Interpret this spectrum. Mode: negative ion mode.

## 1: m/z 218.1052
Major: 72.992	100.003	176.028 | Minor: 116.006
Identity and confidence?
Ion formula probably C9H16NO5-. This scan alone may not settle the call. Elutes at 375 s. CE 30.
Peak formulas, by exact mass: 72.992 C2HO3- loss of C7H15NO2; 100.003 C3H2NO3- loss of C6H14O2

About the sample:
Organism or sample type: Arabidopsis thaliana
Acquired on: Thermo Q Exactive HF hybrid Orbitrap
Material: plant tissue
Method: HILIC amide, negative mode
Title: Arabidopsis Nit1 knockout metabolomics
